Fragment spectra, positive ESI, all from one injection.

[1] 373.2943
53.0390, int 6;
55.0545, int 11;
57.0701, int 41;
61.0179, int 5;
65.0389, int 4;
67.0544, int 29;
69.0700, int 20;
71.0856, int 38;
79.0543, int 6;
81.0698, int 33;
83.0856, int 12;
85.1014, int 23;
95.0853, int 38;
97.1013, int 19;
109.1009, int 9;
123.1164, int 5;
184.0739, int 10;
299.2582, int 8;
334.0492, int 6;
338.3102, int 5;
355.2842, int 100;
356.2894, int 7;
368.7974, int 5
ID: Tentatively the lipid MG 18:1;O (C21H40O5, [M+H]+). Elutes at 809 s.
Assigned peaks: 53.0390: C4H5+; 55.0545: C4H7+; 57.0701: C4H9+; 65.0389: C5H5+; 67.0544: C5H7+; 69.0700: C5H9+; 71.0856: C5H11+; 79.0543: C6H7+; 81.0698: C6H9+; 83.0856: C6H11+; 85.1014: C6H13+; 95.0853: C7H11+; 97.1013: C7H13+; 109.1009: C8H13+; 123.1164: C9H15+; 299.2582: C18H35O3+ (C3H6O2 lost); 355.2842: C21H39O4+ (H2O lost)

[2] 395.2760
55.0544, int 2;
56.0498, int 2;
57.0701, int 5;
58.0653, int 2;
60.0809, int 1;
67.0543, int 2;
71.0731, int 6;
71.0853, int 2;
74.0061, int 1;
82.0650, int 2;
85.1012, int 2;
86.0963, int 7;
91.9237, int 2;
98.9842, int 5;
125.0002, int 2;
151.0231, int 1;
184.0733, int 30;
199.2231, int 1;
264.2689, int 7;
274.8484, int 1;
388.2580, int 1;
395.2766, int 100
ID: By mass alone: 86.0963 C5H12N+, 85.1012 C6H13+, 82.0650 C5H8N+, 71.0853 C5H11+, 67.0543 C5H7+, 58.0653 C3H8N+, 57.0701 C4H9+, 56.0498 C3H6N+, 55.0544 C4H7+. No confident formula. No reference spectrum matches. Elutes at 809 s.

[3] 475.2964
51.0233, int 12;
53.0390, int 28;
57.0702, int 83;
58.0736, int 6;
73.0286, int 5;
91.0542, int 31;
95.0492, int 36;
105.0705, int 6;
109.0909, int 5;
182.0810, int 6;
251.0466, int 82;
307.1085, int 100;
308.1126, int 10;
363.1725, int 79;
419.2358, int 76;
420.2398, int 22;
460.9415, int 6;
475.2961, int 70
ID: [M+H]+ of C28H43O4P; best candidate, uncertain: bis(2,4-ditert-butylphenyl) hydrogen phosphate, CC(C)(C)c1ccc(OP(=O)(O)Oc2ccc(C(C)(C)C)cc2C(C)(C)C)c(C(C)(C)C)c1. Class: Organic phosphoric acids and derivatives. Elutes at 809 s.
Assigned peaks: 51.0233: C4H3+; 53.0390: C4H5+; 57.0702: C4H9+; 91.0542: C7H7+; 95.0492: C6H7O+; 105.0705: C8H9+; 251.0466: C12H12O4P+; 307.1085: C16H20O4P+; 363.1725: C20H28O4P+; 419.2358: C24H36O4P+ (C4H8 lost); 475.2961: C28H44O4P+ (precursor)
Candidates for C28H43O4P [M+H]+, with the chance of each: bis(2,4-ditert-butylphenyl) hydrogen phosphate, CC(C)(C)c1ccc(OP(=O)(O)Oc2ccc(C(C)(C)C)cc2C(C)(C)C)c(C(C)(C)C)c1 0.61; CC(C)(C)CC(C)(C)c1ccc(OP(=O)(O)Oc2ccc(C(C)(C)CC(C)(C)C)cc2)cc1 0.05; other 0.34

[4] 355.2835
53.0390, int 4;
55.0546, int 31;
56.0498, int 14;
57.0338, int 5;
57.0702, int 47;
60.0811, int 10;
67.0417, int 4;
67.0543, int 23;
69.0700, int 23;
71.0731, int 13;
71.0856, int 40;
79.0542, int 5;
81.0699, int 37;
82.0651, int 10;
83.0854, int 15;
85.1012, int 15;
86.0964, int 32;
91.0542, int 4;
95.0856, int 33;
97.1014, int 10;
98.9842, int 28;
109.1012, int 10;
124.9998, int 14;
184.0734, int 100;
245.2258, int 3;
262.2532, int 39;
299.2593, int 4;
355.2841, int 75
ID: By mass alone: 109.1012 C8H13+, 97.1014 C7H13+, 95.0856 C7H11+, 86.0964 C5H12N+, 85.1012 C6H13+, 83.0854 C6H11+, 82.0651 C5H8N+, 81.0699 C6H9+, 71.0856 C5H11+, 69.0700 C5H9+, 67.0543 C5H7+, 60.0811 C3H10N+, 57.0702 C4H9+, 57.0338 C3H5O+, 56.0498 C3H6N+, 55.0546 C4H7+. No confident formula. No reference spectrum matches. Elutes at 810 s.

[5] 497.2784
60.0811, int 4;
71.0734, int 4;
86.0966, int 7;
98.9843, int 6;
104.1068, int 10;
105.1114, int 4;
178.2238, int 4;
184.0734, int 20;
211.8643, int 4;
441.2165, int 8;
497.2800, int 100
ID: Precursor loses C4H8 to 441.2165. By mass alone: 104.1068 C5H14NO+, 86.0966 C5H12N+, 60.0811 C3H10N+. Possible markers: 104.1068 (choline). No confident formula. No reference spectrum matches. Elutes at 811 s.

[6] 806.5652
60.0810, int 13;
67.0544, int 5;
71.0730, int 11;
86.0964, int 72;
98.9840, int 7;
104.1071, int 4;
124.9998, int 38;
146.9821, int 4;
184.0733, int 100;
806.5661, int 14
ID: Probably PC 38:6, C46H80NO8P, as [M+H]+. Elutes at 812 s.
Assigned peaks: 60.0810: C3H10N+; 67.0544: C5H7+; 86.0964: C5H12N+; 98.9840: H4O4P+; 124.9998: C2H6O4P+; 184.0733: C5H15NO4P+; 806.5661: C46H81NO8P+ (precursor)

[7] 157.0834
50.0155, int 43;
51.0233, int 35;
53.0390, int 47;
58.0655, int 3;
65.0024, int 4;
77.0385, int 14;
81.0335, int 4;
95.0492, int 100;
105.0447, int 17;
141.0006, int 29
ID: Candidate ion formulas, none certain: C6H14NaO3+, score 0.12. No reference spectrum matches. Elutes at 812 s.

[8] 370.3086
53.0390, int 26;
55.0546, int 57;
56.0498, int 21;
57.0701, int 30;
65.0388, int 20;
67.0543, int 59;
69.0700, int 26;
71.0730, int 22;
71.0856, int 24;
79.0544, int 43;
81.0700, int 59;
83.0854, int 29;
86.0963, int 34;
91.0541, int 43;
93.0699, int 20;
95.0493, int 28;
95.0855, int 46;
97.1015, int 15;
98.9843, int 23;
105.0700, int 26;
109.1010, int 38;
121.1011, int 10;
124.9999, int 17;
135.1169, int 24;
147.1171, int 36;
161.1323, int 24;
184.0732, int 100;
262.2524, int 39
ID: By mass alone: 161.1323 C12H17+, 147.1171 C11H15+, 135.1169 C10H15+, 121.1011 C9H13+, 109.1010 C8H13+, 105.0700 C8H9+, 97.1015 C7H13+, 95.0855 C7H11+, 95.0493 C6H7O+, 93.0699 C7H9+, 91.0541 C7H7+, 86.0963 C5H12N+, 83.0854 C6H11+, 81.0700 C6H9+, 79.0544 C6H7+, 71.0856 C5H11+, 69.0700 C5H9+, 67.0543 C5H7+, 65.0388 C5H5+, 57.0701 C4H9+, 56.0498 C3H6N+, 55.0546 C4H7+, 53.0390 C4H5+. Possible markers: 91.0541 (benzyl or tropylium). No confident formula. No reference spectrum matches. Elutes at 812 s.

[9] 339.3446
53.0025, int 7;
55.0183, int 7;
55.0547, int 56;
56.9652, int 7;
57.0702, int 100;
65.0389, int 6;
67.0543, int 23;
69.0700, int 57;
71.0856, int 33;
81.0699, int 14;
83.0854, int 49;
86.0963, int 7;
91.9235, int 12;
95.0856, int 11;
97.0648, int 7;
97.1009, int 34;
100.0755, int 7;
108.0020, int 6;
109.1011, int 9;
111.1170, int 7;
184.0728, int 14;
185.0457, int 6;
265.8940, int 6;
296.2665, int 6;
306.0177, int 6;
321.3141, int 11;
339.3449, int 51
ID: The ion is C22H44NO+. Class: Fatty Acyls. What was isolated is the M+1 isotope of that ion. Elutes at 813 s.

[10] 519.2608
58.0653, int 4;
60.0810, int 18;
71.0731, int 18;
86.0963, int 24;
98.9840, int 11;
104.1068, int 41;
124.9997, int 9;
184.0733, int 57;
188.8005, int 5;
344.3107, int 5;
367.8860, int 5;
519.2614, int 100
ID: By mass alone: 104.1068 C5H14NO+, 86.0963 C5H12N+, 60.0810 C3H10N+, 58.0653 C3H8N+. Possible markers: 104.1068 (choline). No confident formula. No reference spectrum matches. Elutes at 814 s.

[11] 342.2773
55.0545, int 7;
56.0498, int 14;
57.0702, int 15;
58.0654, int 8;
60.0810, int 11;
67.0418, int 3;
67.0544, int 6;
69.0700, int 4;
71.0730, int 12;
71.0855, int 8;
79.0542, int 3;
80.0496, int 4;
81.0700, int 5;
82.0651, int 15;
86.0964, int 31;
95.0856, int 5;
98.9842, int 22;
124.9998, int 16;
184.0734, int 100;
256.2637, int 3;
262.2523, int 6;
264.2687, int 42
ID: By mass alone: 95.0856 C7H11+, 86.0964 C5H12N+, 82.0651 C5H8N+, 81.0700 C6H9+, 71.0855 C5H11+, 67.0544 C5H7+, 60.0810 C3H10N+, 58.0654 C3H8N+, 57.0702 C4H9+, 56.0498 C3H6N+, 55.0545 C4H7+. No confident formula. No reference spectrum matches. Elutes at 815 s.

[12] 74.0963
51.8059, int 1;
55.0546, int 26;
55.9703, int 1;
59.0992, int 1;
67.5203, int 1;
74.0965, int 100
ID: The ion is C4H12N+. Elutes at 815 s.

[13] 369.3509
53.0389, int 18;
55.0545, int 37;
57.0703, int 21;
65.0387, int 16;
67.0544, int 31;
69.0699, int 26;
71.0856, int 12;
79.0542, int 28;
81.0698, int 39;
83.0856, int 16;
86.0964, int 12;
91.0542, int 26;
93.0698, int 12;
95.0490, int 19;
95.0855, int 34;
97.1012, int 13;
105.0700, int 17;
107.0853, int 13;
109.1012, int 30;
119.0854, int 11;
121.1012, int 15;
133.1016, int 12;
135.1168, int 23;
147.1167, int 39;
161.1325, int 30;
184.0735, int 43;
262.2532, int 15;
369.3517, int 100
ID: By mass alone: 161.1325 C12H17+, 147.1167 C11H15+, 135.1168 C10H15+, 133.1016 C10H13+, 121.1012 C9H13+, 119.0854 C9H11+, 109.1012 C8H13+, 107.0853 C8H11+, 105.0700 C8H9+, 97.1012 C7H13+, 95.0855 C7H11+, 95.0490 C6H7O+, 93.0698 C7H9+, 91.0542 C7H7+, 86.0964 C5H12N+, 83.0856 C6H11+, 81.0698 C6H9+, 79.0542 C6H7+, 71.0856 C5H11+, 69.0699 C5H9+, 67.0544 C5H7+, 65.0387 C5H5+, 57.0703 C4H9+, 55.0545 C4H7+, 53.0389 C4H5+. Possible markers: 91.0542 (benzyl or tropylium). No confident formula. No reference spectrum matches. Elutes at 816 s.

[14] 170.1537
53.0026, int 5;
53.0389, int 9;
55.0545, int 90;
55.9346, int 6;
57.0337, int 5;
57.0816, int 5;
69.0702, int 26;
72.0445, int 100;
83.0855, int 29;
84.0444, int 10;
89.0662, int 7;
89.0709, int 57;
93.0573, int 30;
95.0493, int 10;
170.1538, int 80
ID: C10H20NO+; most likely C10H19NO as [M+H]+. No structure assigned. Elutes at 816 s.
Assigned peaks: 53.0026: C3HO+; 53.0389: C4H5+; 55.0545: C4H7+; 57.0337: C3H5O+; 69.0702: C5H9+; 72.0445: C3H6NO+ (C7H14 lost); 83.0855: C6H11+ (C4H9NO lost); 84.0444: C4H6NO+ (C6H14 lost); 170.1538: C10H20NO+ (precursor)

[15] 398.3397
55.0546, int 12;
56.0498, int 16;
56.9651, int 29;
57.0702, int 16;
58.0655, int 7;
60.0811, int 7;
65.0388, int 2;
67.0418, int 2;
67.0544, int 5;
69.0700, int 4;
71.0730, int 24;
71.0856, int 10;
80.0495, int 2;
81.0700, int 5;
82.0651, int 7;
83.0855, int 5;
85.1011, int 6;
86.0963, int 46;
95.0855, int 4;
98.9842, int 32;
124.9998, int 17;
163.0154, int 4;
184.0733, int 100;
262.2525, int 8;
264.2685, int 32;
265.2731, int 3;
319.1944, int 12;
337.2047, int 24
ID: By mass alone: 86.0963 C5H12N+, 85.1011 C6H13+, 83.0855 C6H11+, 82.0651 C5H8N+, 71.0856 C5H11+, 67.0544 C5H7+, 60.0811 C3H10N+, 58.0655 C3H8N+, 57.0702 C4H9+, 56.0498 C3H6N+, 55.0546 C4H7+. No confident formula. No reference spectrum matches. Elutes at 817 s.

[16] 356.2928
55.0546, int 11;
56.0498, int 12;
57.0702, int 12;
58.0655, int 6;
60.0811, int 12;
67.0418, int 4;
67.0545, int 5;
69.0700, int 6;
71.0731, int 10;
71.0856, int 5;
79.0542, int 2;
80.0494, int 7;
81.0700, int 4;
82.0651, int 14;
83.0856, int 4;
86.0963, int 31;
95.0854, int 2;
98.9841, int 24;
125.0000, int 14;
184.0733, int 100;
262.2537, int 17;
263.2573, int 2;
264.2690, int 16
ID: By mass alone: 86.0963 C5H12N+, 82.0651 C5H8N+, 80.0494 C5H6N+, 71.0856 C5H11+, 69.0700 C5H9+, 67.0545 C5H7+, 60.0811 C3H10N+, 58.0655 C3H8N+, 57.0702 C4H9+, 56.0498 C3H6N+, 55.0546 C4H7+. No confident formula. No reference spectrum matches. Elutes at 817 s.

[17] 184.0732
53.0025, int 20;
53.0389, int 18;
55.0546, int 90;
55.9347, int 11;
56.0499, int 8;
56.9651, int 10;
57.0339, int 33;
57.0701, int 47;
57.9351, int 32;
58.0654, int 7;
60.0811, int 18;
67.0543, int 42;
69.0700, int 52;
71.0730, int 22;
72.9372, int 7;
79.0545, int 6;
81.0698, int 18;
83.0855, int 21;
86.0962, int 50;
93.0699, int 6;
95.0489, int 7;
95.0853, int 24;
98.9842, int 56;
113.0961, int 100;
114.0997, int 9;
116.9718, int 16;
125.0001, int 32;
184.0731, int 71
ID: The ion is C5H15NO4P+. Elutes at 818 s.
Assigned peaks: 53.0025: C3HO+; 53.0389: C4H5+; 55.0546: C4H7+; 56.0499: C3H6N+; 57.0339: C3H5O+; 57.0701: C4H9+; 58.0654: C3H8N+; 60.0811: C3H10N+; 67.0543: C5H7+; 69.0700: C5H9+; 86.0962: C5H12N+ (H3PO4 lost); 98.9842: H4O4P+ (C5H11N lost); 125.0001: C2H6O4P+ (C3H9N lost); 184.0731: C5H15NO4P+ (precursor)
Candidates, with the chance of each: Phosphocholine, C[N+](C)(C)CCOP(=O)([O-])O as [M]+ 0.10; trimethyl(1-phosphonooxyethyl)azanium, CC(OP(=O)(O)O)[N+](C)(C)C as [M]+ 0.04; other 0.86

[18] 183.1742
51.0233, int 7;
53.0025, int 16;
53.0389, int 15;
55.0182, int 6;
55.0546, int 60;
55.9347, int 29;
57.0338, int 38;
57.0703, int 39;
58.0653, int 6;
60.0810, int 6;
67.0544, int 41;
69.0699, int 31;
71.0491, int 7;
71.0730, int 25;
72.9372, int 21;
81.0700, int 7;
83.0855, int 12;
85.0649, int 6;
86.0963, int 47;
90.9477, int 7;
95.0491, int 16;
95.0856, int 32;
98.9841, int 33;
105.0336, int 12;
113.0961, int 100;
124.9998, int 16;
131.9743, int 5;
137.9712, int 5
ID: By mass alone: 113.0961 C7H13O+, 95.0856 C7H11+, 85.0649 C5H9O+, 83.0855 C6H11+, 81.0700 C6H9+, 71.0491 C4H7O+, 69.0699 C5H9+, 67.0544 C5H7+, 57.0703 C4H9+, 57.0338 C3H5O+, 55.0546 C4H7+, 55.0182 C3H3O+, 53.0389 C4H5+. No confident formula. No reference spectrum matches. Elutes at 818 s.

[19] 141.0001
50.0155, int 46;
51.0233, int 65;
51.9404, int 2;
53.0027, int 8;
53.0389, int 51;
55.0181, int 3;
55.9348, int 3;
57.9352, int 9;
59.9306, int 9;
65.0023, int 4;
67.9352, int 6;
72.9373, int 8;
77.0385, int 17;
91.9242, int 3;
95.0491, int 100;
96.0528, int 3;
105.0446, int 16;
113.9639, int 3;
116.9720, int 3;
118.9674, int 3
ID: The ion is C6H5O2S+. Class: Benzene and substituted derivatives. Elutes at 818 s.
Assigned peaks: 50.0155: C4H2+•; 51.0233: C4H3+ (C2H2O2S lost); 53.0027: C3HO+ (C3H4OS lost); 53.0389: C4H5+ (C2O2S lost); 77.0385: C6H5+ (O2S lost)

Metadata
Organism or sample type: Homo sapiens
Acquired on: Q Exactive
Sample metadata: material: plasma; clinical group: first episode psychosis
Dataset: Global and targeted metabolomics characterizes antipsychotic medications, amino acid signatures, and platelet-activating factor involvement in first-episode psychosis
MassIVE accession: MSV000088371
